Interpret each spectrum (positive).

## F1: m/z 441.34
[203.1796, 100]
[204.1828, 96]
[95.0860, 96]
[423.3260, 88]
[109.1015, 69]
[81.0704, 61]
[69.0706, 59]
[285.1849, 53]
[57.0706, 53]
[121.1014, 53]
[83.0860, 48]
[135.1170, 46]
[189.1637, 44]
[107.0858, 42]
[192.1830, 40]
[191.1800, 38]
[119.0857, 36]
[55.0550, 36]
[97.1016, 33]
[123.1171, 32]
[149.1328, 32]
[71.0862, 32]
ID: Low-mass fragments fit 149.1328 C11H17+, 119.0857 C9H11+, 109.1015 C8H13+, 107.0858 C8H11+, 97.1016 C7H13+, 95.0860 C7H11+, 83.0860 C6H11+, 81.0704 C6H9+, 71.0862 C5H11+, 69.0706 C5H9+. It comes off at 7.9 min.

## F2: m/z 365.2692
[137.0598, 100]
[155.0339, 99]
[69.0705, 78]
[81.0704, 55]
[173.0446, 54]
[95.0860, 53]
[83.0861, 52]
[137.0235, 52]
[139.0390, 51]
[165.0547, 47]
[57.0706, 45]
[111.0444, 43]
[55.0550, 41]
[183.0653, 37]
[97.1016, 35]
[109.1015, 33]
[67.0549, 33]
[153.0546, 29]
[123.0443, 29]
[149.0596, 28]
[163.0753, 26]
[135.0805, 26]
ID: Low-mass fragments fit 153.0546 C8H9O3+, 139.0390 C7H7O3+, 135.0805 C9H11O+, 123.0443 C7H7O2+, 111.0444 C6H7O2+, 109.1015 C8H13+, 97.1016 C7H13+, 95.0860 C7H11+, 83.0861 C6H11+, 81.0704 C6H9+, 69.0705 C5H9+, 67.0549 C5H7+. It comes off at 7.9 min.

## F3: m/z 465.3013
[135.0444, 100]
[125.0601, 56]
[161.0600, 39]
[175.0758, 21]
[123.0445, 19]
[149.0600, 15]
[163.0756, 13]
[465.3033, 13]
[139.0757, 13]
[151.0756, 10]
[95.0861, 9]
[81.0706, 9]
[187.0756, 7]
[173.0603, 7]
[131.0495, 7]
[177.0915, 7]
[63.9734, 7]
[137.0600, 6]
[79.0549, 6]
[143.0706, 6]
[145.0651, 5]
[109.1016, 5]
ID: Low-mass fragments fit 143.0706 C7H11O3+, 139.0757 C8H11O2+, 137.0600 C8H9O2+, 125.0601 C7H9O2+, 123.0445 C7H7O2+, 109.1016 C8H13+, 95.0861 C7H11+, 81.0706 C6H9+, 79.0549 C6H7+. It comes off at 7.9 min.

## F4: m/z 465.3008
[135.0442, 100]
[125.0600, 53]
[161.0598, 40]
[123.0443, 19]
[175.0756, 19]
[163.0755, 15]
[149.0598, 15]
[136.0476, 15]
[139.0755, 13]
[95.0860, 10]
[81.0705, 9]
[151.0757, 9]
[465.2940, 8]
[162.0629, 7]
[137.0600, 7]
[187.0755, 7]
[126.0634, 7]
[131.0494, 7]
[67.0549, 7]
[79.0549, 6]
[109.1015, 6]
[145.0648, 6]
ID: Low-mass fragments fit 151.0757 C9H11O2+, 125.0600 C7H9O2+, 123.0443 C7H7O2+, 109.1015 C8H13+, 95.0860 C7H11+, 81.0705 C6H9+, 79.0549 C6H7+. It comes off at 7.9 min.

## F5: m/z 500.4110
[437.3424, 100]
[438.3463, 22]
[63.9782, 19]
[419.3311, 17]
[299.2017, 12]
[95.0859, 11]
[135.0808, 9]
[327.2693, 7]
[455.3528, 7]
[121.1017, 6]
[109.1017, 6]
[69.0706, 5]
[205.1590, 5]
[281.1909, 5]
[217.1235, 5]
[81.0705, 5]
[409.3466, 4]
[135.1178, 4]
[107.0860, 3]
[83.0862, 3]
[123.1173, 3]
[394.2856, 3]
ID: Low-mass fragments fit 135.0808 C9H11O+, 109.1017 C8H13+, 95.0859 C7H11+. It comes off at 8.0 min.

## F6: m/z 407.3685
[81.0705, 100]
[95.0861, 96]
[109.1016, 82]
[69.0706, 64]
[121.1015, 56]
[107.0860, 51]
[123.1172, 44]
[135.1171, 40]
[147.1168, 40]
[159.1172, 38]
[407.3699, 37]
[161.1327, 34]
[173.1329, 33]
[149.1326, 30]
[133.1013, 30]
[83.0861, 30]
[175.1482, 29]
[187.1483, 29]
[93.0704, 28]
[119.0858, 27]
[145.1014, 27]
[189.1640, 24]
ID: Low-mass fragments fit 173.1329 C13H17+, 161.1327 C12H17+, 159.1172 C12H15+, 149.1326 C11H17+, 145.1014 C11H13+, 119.0858 C9H11+, 109.1016 C8H13+, 107.0860 C8H11+, 95.0861 C7H11+, 93.0704 C7H9+, 83.0861 C6H11+, 81.0705 C6H9+, 69.0706 C5H9+. It comes off at 8.0 min.

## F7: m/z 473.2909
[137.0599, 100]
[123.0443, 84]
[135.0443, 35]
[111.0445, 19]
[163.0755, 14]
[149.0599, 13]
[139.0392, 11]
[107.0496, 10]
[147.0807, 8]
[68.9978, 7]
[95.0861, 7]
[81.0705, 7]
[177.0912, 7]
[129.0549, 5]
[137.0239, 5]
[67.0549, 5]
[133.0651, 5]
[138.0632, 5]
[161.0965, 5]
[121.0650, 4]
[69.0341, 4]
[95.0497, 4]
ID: Low-mass fragments fit 139.0392 C7H7O3+, 129.0549 C6H9O3+, 123.0443 C7H7O2+, 111.0445 C6H7O2+, 107.0496 C7H7O+, 95.0861 C7H11+, 81.0705 C6H9+, 67.0549 C5H7+. It comes off at 8.0 min.

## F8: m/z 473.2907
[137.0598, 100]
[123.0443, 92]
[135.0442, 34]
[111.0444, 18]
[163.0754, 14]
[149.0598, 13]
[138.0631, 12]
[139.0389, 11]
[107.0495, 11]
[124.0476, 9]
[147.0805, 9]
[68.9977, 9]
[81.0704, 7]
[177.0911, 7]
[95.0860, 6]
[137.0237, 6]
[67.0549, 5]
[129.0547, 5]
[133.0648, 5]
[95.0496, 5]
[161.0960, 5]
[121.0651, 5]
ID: Low-mass fragments fit 139.0389 C7H7O3+, 129.0547 C6H9O3+, 123.0443 C7H7O2+, 111.0444 C6H7O2+, 107.0495 C7H7O+, 95.0860 C7H11+, 81.0704 C6H9+, 67.0549 C5H7+. It comes off at 8.0 min.

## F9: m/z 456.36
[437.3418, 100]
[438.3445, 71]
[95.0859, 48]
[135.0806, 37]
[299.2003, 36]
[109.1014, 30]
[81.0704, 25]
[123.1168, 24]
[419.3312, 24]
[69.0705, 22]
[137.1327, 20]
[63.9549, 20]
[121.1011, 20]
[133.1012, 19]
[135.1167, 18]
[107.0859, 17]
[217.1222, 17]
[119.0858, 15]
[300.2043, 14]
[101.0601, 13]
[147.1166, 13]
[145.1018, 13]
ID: Low-mass fragments fit 145.1018 C11H13+, 137.1327 C10H17+, 135.0806 C9H11O+, 119.0858 C9H11+, 109.1014 C8H13+, 107.0859 C8H11+, 101.0601 C5H9O2+, 95.0859 C7H11+, 81.0704 C6H9+, 69.0705 C5H9+. It comes off at 8.0 min.

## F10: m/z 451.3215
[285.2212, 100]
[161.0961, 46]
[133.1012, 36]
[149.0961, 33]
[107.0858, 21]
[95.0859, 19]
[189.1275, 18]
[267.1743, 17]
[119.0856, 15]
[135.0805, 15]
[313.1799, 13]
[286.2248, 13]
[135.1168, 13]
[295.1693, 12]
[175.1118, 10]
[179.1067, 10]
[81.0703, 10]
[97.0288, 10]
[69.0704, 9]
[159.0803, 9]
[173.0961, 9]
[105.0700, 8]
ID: Low-mass fragments fit 149.0961 C10H13O+, 135.0805 C9H11O+, 119.0856 C9H11+, 107.0858 C8H11+, 105.0700 C8H9+, 97.0288 C5H5O2+, 95.0859 C7H11+, 81.0703 C6H9+, 69.0704 C5H9+. It comes off at 8.0 min.

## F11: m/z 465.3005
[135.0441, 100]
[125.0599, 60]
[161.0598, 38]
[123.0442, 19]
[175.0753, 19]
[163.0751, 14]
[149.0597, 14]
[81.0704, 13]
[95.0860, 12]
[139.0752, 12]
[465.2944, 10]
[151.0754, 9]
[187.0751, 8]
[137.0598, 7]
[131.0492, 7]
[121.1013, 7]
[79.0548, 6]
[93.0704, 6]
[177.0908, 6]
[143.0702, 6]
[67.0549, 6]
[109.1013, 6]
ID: Low-mass fragments fit 143.0702 C7H11O3+, 125.0599 C7H9O2+, 123.0442 C7H7O2+, 109.1013 C8H13+, 95.0860 C7H11+, 93.0704 C7H9+, 81.0704 C6H9+, 79.0548 C6H7+, 67.0549 C5H7+. It comes off at 8.1 min.

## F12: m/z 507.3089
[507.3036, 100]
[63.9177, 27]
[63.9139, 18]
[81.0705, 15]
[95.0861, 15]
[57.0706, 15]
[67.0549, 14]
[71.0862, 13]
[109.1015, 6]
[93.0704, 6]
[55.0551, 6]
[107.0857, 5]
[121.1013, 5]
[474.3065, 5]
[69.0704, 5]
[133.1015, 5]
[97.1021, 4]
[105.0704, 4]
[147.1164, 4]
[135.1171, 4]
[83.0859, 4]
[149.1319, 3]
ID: Low-mass fragments fit 109.1015 C8H13+, 107.0857 C8H11+, 105.0704 C8H9+, 95.0861 C7H11+, 93.0704 C7H9+, 83.0859 C6H11+, 81.0705 C6H9+, 71.0862 C5H11+, 69.0704 C5H9+, 67.0549 C5H7+, 57.0706 C4H9+. It comes off at 8.1 min.

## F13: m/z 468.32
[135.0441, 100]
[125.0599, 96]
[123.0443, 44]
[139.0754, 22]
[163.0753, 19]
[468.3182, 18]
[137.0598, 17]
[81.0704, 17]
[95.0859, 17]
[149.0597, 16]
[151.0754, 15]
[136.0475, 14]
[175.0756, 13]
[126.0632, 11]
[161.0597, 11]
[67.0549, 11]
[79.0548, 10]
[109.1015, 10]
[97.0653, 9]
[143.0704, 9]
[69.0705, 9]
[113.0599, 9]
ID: Best ion formula, uncertain: C30H43O4+. The selected precursor is its M+1 isotope peak. It comes off at 8.1 min.

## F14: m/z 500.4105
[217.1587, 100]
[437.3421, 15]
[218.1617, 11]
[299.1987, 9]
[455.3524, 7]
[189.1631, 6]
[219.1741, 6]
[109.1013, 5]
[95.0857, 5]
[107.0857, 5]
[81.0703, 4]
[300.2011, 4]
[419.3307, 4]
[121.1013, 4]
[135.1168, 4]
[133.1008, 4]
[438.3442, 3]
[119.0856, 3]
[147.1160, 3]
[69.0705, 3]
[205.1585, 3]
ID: Low-mass fragments fit 109.1013 C8H13+, 95.0857 C7H11+. It comes off at 8.1 min.

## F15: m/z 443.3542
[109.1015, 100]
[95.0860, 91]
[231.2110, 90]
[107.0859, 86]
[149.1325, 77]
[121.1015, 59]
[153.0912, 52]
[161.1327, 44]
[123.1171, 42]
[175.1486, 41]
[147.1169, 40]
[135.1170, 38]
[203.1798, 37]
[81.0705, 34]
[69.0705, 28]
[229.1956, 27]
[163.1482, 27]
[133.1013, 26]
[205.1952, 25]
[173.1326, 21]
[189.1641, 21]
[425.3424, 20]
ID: Low-mass fragments fit 173.1326 C13H17+, 163.1482 C12H19+, 161.1327 C12H17+, 149.1325 C11H17+, 109.1015 C8H13+, 107.0859 C8H11+, 95.0860 C7H11+, 81.0705 C6H9+, 69.0705 C5H9+. It comes off at 8.1 min.

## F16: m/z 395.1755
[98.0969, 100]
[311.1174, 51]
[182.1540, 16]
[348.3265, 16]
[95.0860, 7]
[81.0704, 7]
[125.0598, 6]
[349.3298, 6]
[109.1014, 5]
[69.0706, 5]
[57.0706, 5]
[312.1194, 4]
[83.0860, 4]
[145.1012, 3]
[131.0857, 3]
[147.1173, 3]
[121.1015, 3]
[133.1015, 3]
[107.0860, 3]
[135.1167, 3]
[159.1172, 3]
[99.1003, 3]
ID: Low-mass fragments fit 125.0598 C7H9O2+, 109.1014 C8H13+, 98.0969 C6H12N+, 95.0860 C7H11+, 81.0704 C6H9+. It comes off at 8.1 min.

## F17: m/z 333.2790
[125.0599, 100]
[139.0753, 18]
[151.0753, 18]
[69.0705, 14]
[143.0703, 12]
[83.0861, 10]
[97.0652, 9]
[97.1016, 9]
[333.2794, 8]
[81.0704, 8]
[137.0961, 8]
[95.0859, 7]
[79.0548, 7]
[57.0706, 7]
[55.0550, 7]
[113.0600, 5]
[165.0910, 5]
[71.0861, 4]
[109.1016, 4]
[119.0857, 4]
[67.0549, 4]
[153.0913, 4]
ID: Low-mass fragments fit 137.0961 C9H13O+, 125.0599 C7H9O2+, 97.1016 C7H13+, 97.0652 C6H9O+, 95.0859 C7H11+, 83.0861 C6H11+, 81.0704 C6H9+, 79.0548 C6H7+, 69.0705 C5H9+. It comes off at 8.1 min.

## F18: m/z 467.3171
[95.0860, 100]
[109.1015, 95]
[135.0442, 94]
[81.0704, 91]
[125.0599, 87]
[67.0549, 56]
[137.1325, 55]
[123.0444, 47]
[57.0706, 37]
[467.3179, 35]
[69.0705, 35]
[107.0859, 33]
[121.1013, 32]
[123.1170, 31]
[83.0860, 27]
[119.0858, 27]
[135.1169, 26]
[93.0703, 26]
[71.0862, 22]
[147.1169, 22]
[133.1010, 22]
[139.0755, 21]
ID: Low-mass fragments fit 137.1325 C10H17+, 125.0599 C7H9O2+, 123.0444 C7H7O2+, 119.0858 C9H11+, 109.1015 C8H13+, 107.0859 C8H11+, 95.0860 C7H11+, 93.0703 C7H9+, 83.0860 C6H11+, 81.0704 C6H9+, 71.0862 C5H11+, 69.0705 C5H9+, 67.0549 C5H7+. It comes off at 8.2 min.

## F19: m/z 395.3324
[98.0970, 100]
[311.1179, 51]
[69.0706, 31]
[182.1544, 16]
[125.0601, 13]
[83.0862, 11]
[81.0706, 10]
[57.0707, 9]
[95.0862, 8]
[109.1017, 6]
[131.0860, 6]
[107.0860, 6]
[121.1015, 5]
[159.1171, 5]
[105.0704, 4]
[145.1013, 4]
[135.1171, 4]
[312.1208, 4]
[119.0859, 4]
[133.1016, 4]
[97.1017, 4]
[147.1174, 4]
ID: Low-mass fragments fit 131.0860 C10H11+, 125.0601 C7H9O2+, 109.1017 C8H13+, 107.0860 C8H11+, 98.0970 C6H12N+, 95.0862 C7H11+, 83.0862 C6H11+, 81.0706 C6H9+. It comes off at 8.2 min.

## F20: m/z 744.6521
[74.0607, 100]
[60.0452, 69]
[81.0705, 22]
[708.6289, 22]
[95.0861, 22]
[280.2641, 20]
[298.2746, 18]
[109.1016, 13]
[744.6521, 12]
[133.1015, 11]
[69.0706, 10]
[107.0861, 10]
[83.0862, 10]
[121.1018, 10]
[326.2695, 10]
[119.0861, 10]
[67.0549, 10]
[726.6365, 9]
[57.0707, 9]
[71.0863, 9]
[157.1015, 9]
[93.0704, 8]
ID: Low-mass fragments fit 157.1015 C12H13+, 119.0861 C9H11+, 109.1016 C8H13+, 107.0861 C8H11+, 95.0861 C7H11+, 93.0704 C7H9+, 83.0862 C6H11+, 81.0705 C6H9+, 74.0607 C3H8NO+, 67.0549 C5H7+. It comes off at 8.2 min.

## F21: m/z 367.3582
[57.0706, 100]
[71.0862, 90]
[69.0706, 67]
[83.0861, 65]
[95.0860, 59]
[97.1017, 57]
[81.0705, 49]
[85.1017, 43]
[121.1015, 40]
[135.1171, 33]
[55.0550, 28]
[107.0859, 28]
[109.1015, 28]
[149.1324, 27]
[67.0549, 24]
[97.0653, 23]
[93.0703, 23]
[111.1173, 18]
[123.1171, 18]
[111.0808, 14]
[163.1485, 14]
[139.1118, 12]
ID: Low-mass fragments fit 163.1485 C12H19+, 149.1324 C11H17+, 139.1118 C9H15O+, 111.1173 C8H15+, 111.0808 C7H11O+, 109.1015 C8H13+, 107.0859 C8H11+, 97.1017 C7H13+, 97.0653 C6H9O+, 95.0860 C7H11+, 93.0703 C7H9+, 85.1017 C6H13+, 83.0861 C6H11+, 81.0705 C6H9+, 71.0862 C5H11+, 69.0706 C5H9+. It comes off at 8.2 min.

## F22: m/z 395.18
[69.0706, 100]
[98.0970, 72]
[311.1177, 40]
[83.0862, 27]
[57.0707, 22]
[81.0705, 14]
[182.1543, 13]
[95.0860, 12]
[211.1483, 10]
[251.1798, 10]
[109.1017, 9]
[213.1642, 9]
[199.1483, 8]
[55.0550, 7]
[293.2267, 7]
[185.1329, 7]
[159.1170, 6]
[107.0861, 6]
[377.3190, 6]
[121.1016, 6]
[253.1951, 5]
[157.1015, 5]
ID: Low-mass fragments fit 159.1170 C12H15+, 157.1015 C12H13+, 109.1017 C8H13+, 107.0861 C8H11+, 98.0970 C6H12N+, 95.0860 C7H11+, 83.0862 C6H11+, 81.0705 C6H9+. It comes off at 8.2 min.

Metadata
Organism or sample type: Euphorbiaceae
MS platform: Q-Exactive Plus
Preparation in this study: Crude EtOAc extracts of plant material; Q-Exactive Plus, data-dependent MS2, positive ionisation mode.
Extract: ethyl acetate
Method: Q-Exactive Plus, ddMS2, positive mode
Material: plant crude extract
Setting: New Caledonia
Project: New Caledonian Euphorbiaceae part1
Tags: euphorbiaceae, new-caledonia
Accession: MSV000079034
